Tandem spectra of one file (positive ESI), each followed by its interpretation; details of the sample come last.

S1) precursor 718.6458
355.3019 [48] <C25H39O+>; 384.3271 [386] <C26H42NO+>; 401.3533 [349] <C26H45N2O+>; 665.5966 [999] <C44H77N2O2+ (2 H2O + NH3 lost)>; 666.5870 [70]; 683.6072 [227] <C44H79N2O3+ (H2O + NH3 lost)>; 701.6162 [452] <C44H81N2O4+ (NH3 lost)>
ID: Ion C44H84N3O4+, likely [M+NH4]+ of C44H80N2O4; structure open. Confidence 0.72. It comes off at 10.0 min.
Chance of each structure for C44H80N2O4 [M+NH4]+: CCCCCCC(O)CCCCCCCCCCC(=O)NCc1cccc(CNC(=O)CCCCCCCCCCC(O)CCCCCC)c1: 0.30; CCCCCCC(O)CCCCCCCCCCC(=O)NCc1ccc(CNC(=O)CCCCCCCCCCC(O)CCCCCC)cc1: 0.08; something else: 0.62

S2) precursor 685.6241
105.0717 [46] <C8H9+>; 355.2977 [47]; 384.3256 [310] <C26H42NO+>; 386.3426 [387] <C26H44NO+>; 401.3553 [200] <C26H45N2O+>; 403.3655 [155]; 667.6140 [999] <C44H79N2O2+ (H2O lost)>; 685.6225 [183] <precursor>
ID: Ion C44H81N2O3+, likely [M+H]+ of C44H80N2O3; structure open. Confidence 0.88. It comes off at 10.0 min.
Chance of each structure for C44H80N2O3 [M+H]+: CCCCCCCCCCCCCCCCCC(=O)NCc1cccc(CNC(=O)CCCCCCCCCCC(O)CCCCCC)c1: 0.23; CCCCCCCCCCCCCCCCCC(=O)NCc1cccc(CNC(=O)CCCCCCCCCCCCCCCCCO)c1 (in silico): 0.03; something else: 0.74

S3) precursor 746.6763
355.2996 [43]; 384.3259 [421]; 401.3531 [307] <C26H45N2O+>; 665.5949 [999] <C44H77N2O2+ (C2H11NO2 lost)>; 683.6035 [163]; 701.6167 [516] <C44H81N2O4+ (C2H7N lost)>; 746.6713 [77] <precursor>
ID: Ion formula probably C46H88N3O4+. Another ion of the same compound would help confirm this. Confidence 0.56. It comes off at 10.0 min.

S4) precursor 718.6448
355.2993 [40]; 384.3275 [363] <C26H42NO+>; 401.3531 [310] <C26H45N2O+>; 665.5957 [999] <C44H77N2O2+ (2 H2O + NH3 lost)>; 683.6099 [242] <C44H79N2O3+ (H2O + NH3 lost)>; 701.6174 [513] <C44H81N2O4+ (NH3 lost)>
ID: Ion C44H84N3O4+, likely [M+NH4]+ of C44H80N2O4; structure open. Confidence 0.72. It comes off at 9.9 min.
Chance of each structure for C44H80N2O4 [M+NH4]+: CCCCCCC(O)CCCCCCCCCCC(=O)NCc1cccc(CNC(=O)CCCCCCCCCCC(O)CCCCCC)c1: 0.30; CCCCCCC(O)CCCCCCCCCCC(=O)NCc1ccc(CNC(=O)CCCCCCCCCCC(O)CCCCCC)cc1: 0.08; something else: 0.62

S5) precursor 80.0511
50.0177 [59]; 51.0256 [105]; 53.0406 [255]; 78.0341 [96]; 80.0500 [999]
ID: Composition C5H6N+; not identified further. It comes off at 10.0 min.

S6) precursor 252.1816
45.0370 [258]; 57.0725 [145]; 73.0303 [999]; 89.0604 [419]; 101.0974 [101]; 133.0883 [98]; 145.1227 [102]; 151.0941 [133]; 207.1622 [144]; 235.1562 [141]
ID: Composition C11H26NO5+; not identified further. Another ion of the same compound would help confirm this. Some main peaks are unassigned, so the spectrum may be mixed. It comes off at 10.0 min.

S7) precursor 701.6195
355.2990 [92]; 384.3260 [536] <C26H42NO+>; 401.3531 [481] <C26H45N2O+>; 665.5973 [999] <C44H77N2O2+ (2 H2O lost)>; 666.6027 [72]; 683.6096 [218] <C44H79N2O3+ (H2O lost)>; 701.6191 [323] <precursor>
ID: [M+H]+ of C44H80N2O4; a weak lead is CCCCCCC(O)CCCCCCCCCCC(=O)NCc1cccc(CNC(=O)CCCCCCCCCCC(O)CCCCCC)c1 or something close to it. Confidence 0.55. It comes off at 10.0 min.
Chance of each structure for C44H80N2O4 [M+H]+: CCCCCCC(O)CCCCCCCCCCC(=O)NCc1cccc(CNC(=O)CCCCCCCCCCC(O)CCCCCC)c1: 0.55; CCCCCCC(O)CCCCCCCCCCC(=O)NCc1ccc(CNC(=O)CCCCCCCCCCC(O)CCCCCC)cc1: 0.05; something else: 0.40

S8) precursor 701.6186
355.3006 [75] <C25H39O+>; 384.3260 [505] <C26H42NO+>; 401.3538 [445] <C26H45N2O+>; 665.5947 [999] <C44H77N2O2+ (2 H2O lost)>; 666.6019 [174]; 683.6083 [240] <C44H79N2O3+ (H2O lost)>; 701.6181 [356] <precursor>
ID: [M+H]+ of C44H80N2O4; a weak lead is CCCCCCC(O)CCCCCCCCCCC(=O)NCc1cccc(CNC(=O)CCCCCCCCCCC(O)CCCCCC)c1 or something close to it. Confidence 0.55. It comes off at 9.9 min.
Chance of each structure for C44H80N2O4 [M+H]+: CCCCCCC(O)CCCCCCCCCCC(=O)NCc1cccc(CNC(=O)CCCCCCCCCCC(O)CCCCCC)c1: 0.55; CCCCCCC(O)CCCCCCCCCCC(=O)NCc1ccc(CNC(=O)CCCCCCCCCCC(O)CCCCCC)cc1: 0.05; something else: 0.40

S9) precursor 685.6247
105.0695 [45] <C8H9+>; 384.3265 [277] <C26H42NO+>; 386.3415 [470] <C26H44NO+>; 401.3527 [223] <C26H45N2O+>; 403.3649 [194]; 667.6118 [999] <C44H79N2O2+ (H2O lost)>; 685.6186 [184] <precursor>
ID: Ion C44H81N2O3+, likely [M+H]+ of C44H80N2O3; structure open. Confidence 0.88. It comes off at 10.0 min.
Chance of each structure for C44H80N2O3 [M+H]+: CCCCCCCCCCCCCCCCCC(=O)NCc1cccc(CNC(=O)CCCCCCCCCCC(O)CCCCCC)c1: 0.23; CCCCCCCCCCCCCCCCCC(=O)NCc1cccc(CNC(=O)CCCCCCCCCCCCCCCCCO)c1 (in silico): 0.03; something else: 0.74

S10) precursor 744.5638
264.2704 [117] <C18H34N+>; 280.2675 [86]; 292.2649 [366] <C19H34NO+>; 310.2710 [135]; 355.3082 [72]; 364.3255 [142] <C23H42NO2+>; 384.3349 [112]; 386.3425 [276] <C26H44NO+>; 546.4882 [358] <C35H64NO3+ (C6H14O7 lost)>; 564.4910 [999]
564.5438 [61]; 667.5916 [88]; 667.6179 [66]; 685.6239 [189]; 691.5982 [67]; 699.5883 [90]; 726.5532 [984] <C41H76NO9+ (H2O lost)>; 744.5739 [292]
ID: Probably HexCer 35:2;O4, C41H77NO10, as [M+H]+. A better scan would help confirm this. Confidence 0.88. It comes off at 10.0 min.

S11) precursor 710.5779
86.0981 [187] <C5H12N+>; 199.1817 [71] <C11H23N2O+>; 227.1766 [80] <C12H23N2O2+>; 245.1866 [459] <C12H25N2O3+>; 358.2679 [84]; 421.3810 [145] <C26H49N2O2+>; 449.3730 [321]; 467.3852 [110]; 562.4625 [80]; 580.4659 [296] <C33H62N3O5+ (C6H14N2O lost)>
665.5521 [98]; 693.5486 [999] <C39H73N4O6+ (NH3 lost)>
ID: Ion formula probably C39H76N5O6+. Confidence 0.65. It comes off at 9.9 min.

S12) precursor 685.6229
105.0716 [47] <C8H9+>; 355.3048 [42]; 384.3253 [201] <C26H42NO+>; 386.3445 [432] <C26H44NO+>; 401.3564 [188] <C26H45N2O+>; 403.3718 [153] <C26H47N2O+>; 667.6135 [999] <C44H79N2O2+ (H2O lost)>; 685.6223 [125] <precursor>
ID: Ion C44H81N2O3+, likely [M+H]+ of C44H80N2O3; structure open. Confidence 0.88. It comes off at 9.9 min.
Chance of each structure for C44H80N2O3 [M+H]+: CCCCCCCCCCCCCCCCCC(=O)NCc1cccc(CNC(=O)CCCCCCCCCCC(O)CCCCCC)c1: 0.23; CCCCCCCCCCCCCCCCCC(=O)NCc1cccc(CNC(=O)CCCCCCCCCCCCCCCCCO)c1 (in silico): 0.03; something else: 0.74

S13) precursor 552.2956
105.0702 [169] <C8H9+>; 107.0497 [420] <C7H7O+>; 119.0491 [146] <C8H7O+>; 121.0639 [369] <C8H9O+>; 133.0647 [445] <C9H9O+>; 145.0646 [351] <C10H9O+>; 147.0798 [307] <C10H11O+>; 159.0799 [200] <C11H11O+>; 163.0756 [999] <C10H11O2+>; 189.0898 [296] <C12H13O2+>
223.1364 [170]; 251.1050 [141]; 275.0964 [127]; 277.1282 [148] <C12H21O7+>; 325.1443 [310] <C20H21O4+>; 507.4210 [229]; 552.2874 [238]; 552.3032 [507] <precursor>
ID: Ion formula probably C32H42NO7+. A better scan would help confirm this. Confidence 0.77. It comes off at 9.9 min.

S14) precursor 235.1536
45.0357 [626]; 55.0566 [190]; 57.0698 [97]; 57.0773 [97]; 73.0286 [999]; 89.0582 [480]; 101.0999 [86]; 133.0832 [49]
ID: Composition C11H23O5+; not identified further. Another ion of the same compound would help confirm this. It comes off at 9.9 min.

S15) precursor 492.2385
91.0553 [125] <C7H7+>; 105.0702 [276] <C8H9+>; 107.0488 [363] <C7H7O+>; 121.0639 [162] <C8H9O+>; 133.0648 [417] <C9H9O+>; 145.0642 [250] <C10H9O+>; 147.0826 [131]; 159.0800 [192] <C11H11O+>; 163.0748 [621] <C10H11O2+>; 189.0936 [174]
289.1272 [72]; 293.1149 [80]; 307.1198 [157] <C16H19O6+ (C13H15N lost)>; 325.1422 [152] <C20H21O4+ (C9H13NO2 lost)>; 363.1747 [183] <C27H23O+ (C2H11NO5 lost)>; 419.2404 [77]; 457.2099 [90]; 492.2400 [999] <precursor>
ID: Ion C29H34NO6+, likely [M+NH4]+ of C29H30O6; structure open. Confidence 0.94. It comes off at 9.9 min.
Chance of each structure for C29H30O6 [M+NH4]+: c1ccc(OCC2CO2)c(Cc2cccc(Cc3ccccc3OCC3CO3)c2OCC2CO2)c1: 0.09; CC(c1ccc(OCC2CO2)cc1)(c1ccc(OCC2CO2)cc1)c1ccc(OCC2CO2)cc1: 0.06; c1cc(OCC2CO2)ccc1Cc1ccc(Cc2ccc(OCC3CO3)cc2)c(OCC2CO2)c1: 0.04; something else: 0.81

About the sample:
Source given for the study: unidentified soil organisms
Acquired on: TripleTOF 5600
Method: positive mode, TripleTOF 5600
Material: soil
Dataset: Nitrogen deposition soil samples
Tags: untargeted soil metabolomics
Accession: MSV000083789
